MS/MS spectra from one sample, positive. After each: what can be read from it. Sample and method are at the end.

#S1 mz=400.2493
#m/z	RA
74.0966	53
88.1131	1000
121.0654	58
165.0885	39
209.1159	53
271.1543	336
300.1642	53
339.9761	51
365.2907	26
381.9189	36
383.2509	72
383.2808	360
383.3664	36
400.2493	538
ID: Small ions: 121.0654 C8H9O+, 88.1131 C5H14N+, 74.0966 C4H12N+. Formula: undetermined. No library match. Eluted at 8.9 min.

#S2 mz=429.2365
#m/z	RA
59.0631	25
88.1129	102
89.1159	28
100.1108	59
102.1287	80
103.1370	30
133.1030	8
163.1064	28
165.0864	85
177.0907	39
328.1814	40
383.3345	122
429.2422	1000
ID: Small ions: 102.1287 C6H16N+, 88.1129 C5H14N+. Formula: undetermined. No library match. Eluted at 8.9 min.

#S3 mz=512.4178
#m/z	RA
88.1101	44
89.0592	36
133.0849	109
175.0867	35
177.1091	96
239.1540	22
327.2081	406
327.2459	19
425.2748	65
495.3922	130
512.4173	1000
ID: Losses from the precursor: NH3 to 495.3922. Tentative formulas, best first: C32H54N3O2+ 0.59. If C32H54N3O2+: peaks explained: 495.3922 C32H51N2O2+, 327.2081 C20H27N2O2+, 239.1540 C16H19N2+, 175.0867 C10H11N2O+. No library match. Eluted at 9.0 min.

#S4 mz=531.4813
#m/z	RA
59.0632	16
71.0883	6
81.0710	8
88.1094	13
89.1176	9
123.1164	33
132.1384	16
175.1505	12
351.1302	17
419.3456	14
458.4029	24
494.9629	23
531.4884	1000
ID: Small ions: 132.1384 C7H18NO+, 123.1164 C9H15+, 81.0710 C6H9+. Formula: undetermined. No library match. Eluted at 10.1 min.

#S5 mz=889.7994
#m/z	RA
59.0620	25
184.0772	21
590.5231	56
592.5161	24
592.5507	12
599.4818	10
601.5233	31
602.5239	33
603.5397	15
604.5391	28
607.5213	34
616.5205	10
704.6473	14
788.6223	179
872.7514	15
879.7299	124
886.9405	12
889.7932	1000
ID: Tentative composition C55H105N2O6+. This ion alone may not settle the call. Eluted at 10.4 min.

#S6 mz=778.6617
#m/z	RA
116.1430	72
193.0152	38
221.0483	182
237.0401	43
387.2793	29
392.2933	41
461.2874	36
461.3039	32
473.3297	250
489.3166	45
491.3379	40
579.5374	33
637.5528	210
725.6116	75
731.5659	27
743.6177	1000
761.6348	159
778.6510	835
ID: Losses from the precursor: NH3 to 761.6348. Small ions: 116.1430 C7H18N+. Formula: undetermined. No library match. Eluted at 11.6 min.

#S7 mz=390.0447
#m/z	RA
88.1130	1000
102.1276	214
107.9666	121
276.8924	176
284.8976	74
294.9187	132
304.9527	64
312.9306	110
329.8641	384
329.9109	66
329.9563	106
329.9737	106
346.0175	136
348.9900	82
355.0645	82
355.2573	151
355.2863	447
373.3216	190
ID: Small ions: 102.1276 C6H16N+, 88.1130 C5H14N+. Formula: undetermined. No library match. Eluted at 12.2 min.

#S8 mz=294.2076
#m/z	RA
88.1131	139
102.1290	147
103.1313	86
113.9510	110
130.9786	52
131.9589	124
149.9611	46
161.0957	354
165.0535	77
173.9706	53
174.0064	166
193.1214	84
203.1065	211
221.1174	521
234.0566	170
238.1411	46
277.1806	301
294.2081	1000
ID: Losses from the precursor: NH3 to 277.1806. Tentative formulas, best first: C17H28NO3+ 0.70. If C17H28NO3+: peaks explained: 277.1806 C17H25O3+, 221.1174 C13H17O3+, 193.1214 C12H17O2+, 161.0957 C11H13O+, 88.1131 C5H14N+. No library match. Eluted at 12.3 min.

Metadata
Sample origin: Mus musculus
Health: control
Genotype: db/m
Enos background: +/+
Material: retina
Project: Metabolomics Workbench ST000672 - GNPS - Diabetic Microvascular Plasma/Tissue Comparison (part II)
